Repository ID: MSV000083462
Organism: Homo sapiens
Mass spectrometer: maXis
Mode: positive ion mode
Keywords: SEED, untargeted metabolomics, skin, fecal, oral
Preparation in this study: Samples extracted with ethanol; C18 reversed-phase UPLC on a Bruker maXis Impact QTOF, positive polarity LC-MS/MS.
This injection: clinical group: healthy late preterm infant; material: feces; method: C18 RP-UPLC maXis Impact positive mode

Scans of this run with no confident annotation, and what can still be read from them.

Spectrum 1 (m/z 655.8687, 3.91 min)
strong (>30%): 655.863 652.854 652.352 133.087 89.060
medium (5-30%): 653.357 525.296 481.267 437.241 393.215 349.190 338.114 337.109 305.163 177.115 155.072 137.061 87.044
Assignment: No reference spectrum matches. No confident formula. By mass alone: 89.060 C4H9O2+, 87.044 C4H7O2+.

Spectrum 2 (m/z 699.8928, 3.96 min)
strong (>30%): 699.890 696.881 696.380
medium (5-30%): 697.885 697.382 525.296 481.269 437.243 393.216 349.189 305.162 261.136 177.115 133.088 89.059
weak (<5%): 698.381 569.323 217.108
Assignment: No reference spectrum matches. No confident formula. By mass alone: 89.059 C4H9O2+.

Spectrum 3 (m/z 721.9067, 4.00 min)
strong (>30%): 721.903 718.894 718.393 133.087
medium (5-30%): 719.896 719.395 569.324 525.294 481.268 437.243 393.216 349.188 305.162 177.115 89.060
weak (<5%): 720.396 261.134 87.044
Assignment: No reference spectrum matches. No confident formula. By mass alone: 89.060 C4H9O2+, 87.044 C4H7O2+.

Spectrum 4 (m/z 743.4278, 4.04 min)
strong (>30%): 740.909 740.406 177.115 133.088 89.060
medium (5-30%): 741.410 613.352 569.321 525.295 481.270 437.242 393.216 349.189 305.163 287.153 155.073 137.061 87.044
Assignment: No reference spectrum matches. No confident formula. By mass alone: 89.060 C4H9O2+, 87.044 C4H7O2+.

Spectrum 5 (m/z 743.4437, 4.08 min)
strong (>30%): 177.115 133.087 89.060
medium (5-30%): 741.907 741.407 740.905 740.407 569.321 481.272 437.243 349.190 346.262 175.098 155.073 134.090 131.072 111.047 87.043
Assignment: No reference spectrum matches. No confident formula. By mass alone: 89.060 C4H9O2+, 87.043 C4H7O2+.

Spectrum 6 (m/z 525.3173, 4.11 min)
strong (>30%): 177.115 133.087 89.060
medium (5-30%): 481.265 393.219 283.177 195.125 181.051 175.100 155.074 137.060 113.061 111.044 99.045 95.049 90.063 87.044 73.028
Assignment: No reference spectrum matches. No confident formula. By mass alone: 89.060 C4H9O2+, 87.044 C4H7O2+, 73.028 C3H5O2+.

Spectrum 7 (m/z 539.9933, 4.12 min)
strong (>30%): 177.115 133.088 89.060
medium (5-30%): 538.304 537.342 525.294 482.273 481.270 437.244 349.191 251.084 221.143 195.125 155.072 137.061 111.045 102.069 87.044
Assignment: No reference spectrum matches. No confident formula. By mass alone: 89.060 C4H9O2+, 87.044 C4H7O2+.

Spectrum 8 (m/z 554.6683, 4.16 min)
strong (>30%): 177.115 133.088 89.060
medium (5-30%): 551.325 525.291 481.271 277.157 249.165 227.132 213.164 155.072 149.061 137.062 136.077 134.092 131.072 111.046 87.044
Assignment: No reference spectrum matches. No confident formula. By mass alone: 111.046 C6H7O2+, 89.060 C4H9O2+, 87.044 C4H7O2+.

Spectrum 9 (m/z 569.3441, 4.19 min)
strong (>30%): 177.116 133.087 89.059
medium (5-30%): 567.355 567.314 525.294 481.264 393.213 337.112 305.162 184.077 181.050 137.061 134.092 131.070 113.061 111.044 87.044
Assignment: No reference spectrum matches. No confident formula. By mass alone: 89.059 C4H9O2+, 87.044 C4H7O2+.

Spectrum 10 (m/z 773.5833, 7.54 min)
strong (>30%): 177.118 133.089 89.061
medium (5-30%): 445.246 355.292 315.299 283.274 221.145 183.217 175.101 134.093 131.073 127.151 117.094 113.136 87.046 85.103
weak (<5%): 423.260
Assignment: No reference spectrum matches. No confident formula. By mass alone: 89.061 C4H9O2+, 87.046 C4H7O2+.

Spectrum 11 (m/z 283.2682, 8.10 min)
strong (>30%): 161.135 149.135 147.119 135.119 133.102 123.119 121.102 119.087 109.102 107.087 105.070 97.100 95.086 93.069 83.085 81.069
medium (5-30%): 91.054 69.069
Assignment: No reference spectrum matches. No confident formula. By mass alone: 123.119 C9H15+, 83.085 C6H11+, 69.069 C5H9+.

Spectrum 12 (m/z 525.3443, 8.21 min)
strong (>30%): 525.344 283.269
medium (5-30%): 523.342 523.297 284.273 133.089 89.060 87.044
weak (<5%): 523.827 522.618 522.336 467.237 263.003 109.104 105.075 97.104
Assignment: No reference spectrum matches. No confident formula. By mass alone: 89.060 C4H9O2+, 87.044 C4H7O2+.

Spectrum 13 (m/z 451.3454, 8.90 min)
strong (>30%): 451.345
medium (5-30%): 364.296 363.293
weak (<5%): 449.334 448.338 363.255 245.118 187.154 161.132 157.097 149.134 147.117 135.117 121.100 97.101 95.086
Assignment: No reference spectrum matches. No confident formula. By mass alone: 149.134 C11H17+, 97.101 C7H13+.

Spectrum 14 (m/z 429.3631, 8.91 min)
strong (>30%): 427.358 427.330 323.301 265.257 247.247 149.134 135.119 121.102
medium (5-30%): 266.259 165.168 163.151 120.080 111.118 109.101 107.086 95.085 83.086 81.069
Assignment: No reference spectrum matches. No confident formula. By mass alone: 149.134 C11H17+, 135.119 C10H15+, 121.102 C9H13+, 111.118 C8H15+, 107.086 C8H11+, 83.086 C6H11+.

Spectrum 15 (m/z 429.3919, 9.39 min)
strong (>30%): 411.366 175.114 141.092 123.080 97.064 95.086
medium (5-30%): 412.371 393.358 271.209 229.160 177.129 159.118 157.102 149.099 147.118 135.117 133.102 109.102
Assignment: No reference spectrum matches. No confident formula.

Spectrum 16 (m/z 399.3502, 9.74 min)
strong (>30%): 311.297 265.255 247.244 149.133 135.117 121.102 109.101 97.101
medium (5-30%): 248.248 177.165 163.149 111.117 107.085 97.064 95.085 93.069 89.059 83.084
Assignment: C24H47O4+; most likely C24H46O4 as [M+H]+. No structure assigned. Estimated probability 0.97.
Annotated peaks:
m/z 83.084 C6H11+
m/z 93.069 C7H9+
m/z 95.085 C7H11+
m/z 97.064 C6H9O+
m/z 97.101 C7H13+
m/z 107.085 C8H11+
m/z 109.101 C8H13+
m/z 111.117 C8H15+
m/z 121.102 C9H13+
m/z 135.117 C10H15+
m/z 149.133 C11H17+
m/z 163.149 C12H19+
m/z 177.165 C13H21+
m/z 265.255 C18H33O+
m/z 311.297 C20H39O2+ (C4H8O2 lost)

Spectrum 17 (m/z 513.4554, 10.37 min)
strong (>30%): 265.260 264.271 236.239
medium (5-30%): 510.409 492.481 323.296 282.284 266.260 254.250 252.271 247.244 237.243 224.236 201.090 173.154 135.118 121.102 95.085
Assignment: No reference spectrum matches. No confident formula. By mass alone: 135.118 C10H15+, 121.102 C9H13+.
